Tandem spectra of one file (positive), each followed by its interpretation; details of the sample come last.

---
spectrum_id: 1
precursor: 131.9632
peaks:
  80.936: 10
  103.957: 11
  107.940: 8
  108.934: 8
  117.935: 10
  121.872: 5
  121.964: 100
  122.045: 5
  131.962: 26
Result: Reads as iron adduct ion (FeC4H5Na+). A better scan would help confirm this. RT 382 s.

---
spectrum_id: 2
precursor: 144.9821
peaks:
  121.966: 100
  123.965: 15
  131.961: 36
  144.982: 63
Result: Likely inorganic or metal-containing ion. RT 383 s.

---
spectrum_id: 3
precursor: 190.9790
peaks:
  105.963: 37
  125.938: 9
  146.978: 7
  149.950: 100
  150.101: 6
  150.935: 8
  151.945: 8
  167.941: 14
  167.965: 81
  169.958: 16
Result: Likely inorganic or metal-containing ion. RT 385 s.

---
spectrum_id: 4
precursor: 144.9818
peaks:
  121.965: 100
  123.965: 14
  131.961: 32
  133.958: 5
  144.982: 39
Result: Likely inorganic or metal-containing ion. RT 386 s.

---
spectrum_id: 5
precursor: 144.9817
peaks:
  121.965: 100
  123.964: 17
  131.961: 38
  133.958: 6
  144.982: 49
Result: Likely inorganic or metal-containing ion. RT 387 s.

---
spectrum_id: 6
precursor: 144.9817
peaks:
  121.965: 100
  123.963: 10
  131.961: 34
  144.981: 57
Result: Likely inorganic or metal-containing ion. RT 388 s.

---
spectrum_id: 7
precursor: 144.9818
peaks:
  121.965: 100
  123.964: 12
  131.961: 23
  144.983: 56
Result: Likely inorganic or metal-containing ion. RT 389 s.

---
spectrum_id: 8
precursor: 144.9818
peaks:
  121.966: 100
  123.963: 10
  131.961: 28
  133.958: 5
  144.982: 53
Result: Likely inorganic or metal-containing ion. RT 390 s.

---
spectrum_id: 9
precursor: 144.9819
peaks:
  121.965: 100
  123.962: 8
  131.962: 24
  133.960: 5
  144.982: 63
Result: Likely inorganic or metal-containing ion. RT 390 s.

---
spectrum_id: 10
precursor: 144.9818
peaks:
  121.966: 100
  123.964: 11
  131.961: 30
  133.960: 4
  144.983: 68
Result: Likely inorganic or metal-containing ion. RT 391 s.

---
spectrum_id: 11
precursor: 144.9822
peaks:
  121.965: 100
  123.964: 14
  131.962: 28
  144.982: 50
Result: Likely inorganic or metal-containing ion. RT 392 s.

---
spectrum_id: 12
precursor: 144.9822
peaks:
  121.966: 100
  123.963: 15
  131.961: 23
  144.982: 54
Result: Likely inorganic or metal-containing ion. RT 393 s.

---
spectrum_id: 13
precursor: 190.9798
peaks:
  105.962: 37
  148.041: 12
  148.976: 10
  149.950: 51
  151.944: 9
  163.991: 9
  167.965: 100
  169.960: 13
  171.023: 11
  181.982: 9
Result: Likely inorganic or metal-containing ion. A better scan would help confirm this. RT 394 s.

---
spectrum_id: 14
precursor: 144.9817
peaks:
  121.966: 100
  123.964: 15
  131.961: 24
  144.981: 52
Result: Likely inorganic or metal-containing ion. RT 394 s.

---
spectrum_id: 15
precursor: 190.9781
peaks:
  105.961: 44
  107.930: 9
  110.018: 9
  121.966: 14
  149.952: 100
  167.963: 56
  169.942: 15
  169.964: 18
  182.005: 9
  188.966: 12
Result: Likely inorganic or metal-containing ion. RT 394 s.

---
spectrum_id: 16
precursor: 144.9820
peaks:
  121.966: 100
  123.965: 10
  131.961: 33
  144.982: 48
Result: Likely inorganic or metal-containing ion. RT 395 s.

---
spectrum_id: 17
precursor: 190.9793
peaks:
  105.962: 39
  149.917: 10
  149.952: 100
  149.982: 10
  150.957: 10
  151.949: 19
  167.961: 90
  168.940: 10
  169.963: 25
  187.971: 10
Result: Likely inorganic or metal-containing ion. RT 395 s.

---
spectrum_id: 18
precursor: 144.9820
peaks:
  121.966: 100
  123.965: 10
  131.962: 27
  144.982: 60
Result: Likely inorganic or metal-containing ion. RT 395 s.

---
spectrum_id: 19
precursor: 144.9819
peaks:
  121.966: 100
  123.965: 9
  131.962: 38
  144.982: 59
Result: Likely inorganic or metal-containing ion. RT 396 s.

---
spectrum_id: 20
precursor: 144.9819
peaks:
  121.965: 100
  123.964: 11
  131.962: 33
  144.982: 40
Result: Likely inorganic or metal-containing ion. RT 397 s.

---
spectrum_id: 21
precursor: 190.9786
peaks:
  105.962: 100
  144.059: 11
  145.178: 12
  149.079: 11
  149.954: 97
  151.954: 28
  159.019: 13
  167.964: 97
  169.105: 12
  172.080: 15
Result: Likely inorganic or metal-containing ion. RT 397 s.

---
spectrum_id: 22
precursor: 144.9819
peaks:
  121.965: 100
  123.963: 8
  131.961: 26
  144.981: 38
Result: Likely inorganic or metal-containing ion. RT 398 s.

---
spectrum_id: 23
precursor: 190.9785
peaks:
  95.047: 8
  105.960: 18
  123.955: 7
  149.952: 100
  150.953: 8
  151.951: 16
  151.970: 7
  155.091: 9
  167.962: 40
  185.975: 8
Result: Likely inorganic or metal-containing ion. RT 398 s.

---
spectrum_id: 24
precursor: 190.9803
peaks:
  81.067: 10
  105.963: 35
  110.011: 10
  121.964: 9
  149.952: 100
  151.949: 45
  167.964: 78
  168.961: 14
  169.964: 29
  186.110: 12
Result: Likely inorganic or metal-containing ion. RT 399 s.

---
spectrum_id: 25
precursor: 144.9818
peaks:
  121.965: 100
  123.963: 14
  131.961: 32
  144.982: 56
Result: Likely inorganic or metal-containing ion. RT 399 s.

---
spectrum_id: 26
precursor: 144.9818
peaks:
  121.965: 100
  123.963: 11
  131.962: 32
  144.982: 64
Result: Likely inorganic or metal-containing ion. RT 400 s.

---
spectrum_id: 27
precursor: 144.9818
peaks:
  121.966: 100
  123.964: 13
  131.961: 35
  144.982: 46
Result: Likely inorganic or metal-containing ion. RT 401 s.

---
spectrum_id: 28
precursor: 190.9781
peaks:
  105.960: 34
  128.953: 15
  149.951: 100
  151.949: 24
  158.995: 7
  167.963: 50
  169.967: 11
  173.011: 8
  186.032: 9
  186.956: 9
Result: Likely inorganic or metal-containing ion. RT 401 s.

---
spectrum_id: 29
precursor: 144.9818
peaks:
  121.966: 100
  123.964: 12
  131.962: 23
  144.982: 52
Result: Likely inorganic or metal-containing ion. RT 401 s.

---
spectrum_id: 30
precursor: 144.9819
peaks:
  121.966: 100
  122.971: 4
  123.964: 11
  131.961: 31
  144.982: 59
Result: Likely inorganic or metal-containing ion. RT 402 s.

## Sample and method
Species: Citrus sinensis
Mass spectrometer: maXis 4G
Strain: Valencia orange
Extract: ethanol
Material: leaf
Dataset: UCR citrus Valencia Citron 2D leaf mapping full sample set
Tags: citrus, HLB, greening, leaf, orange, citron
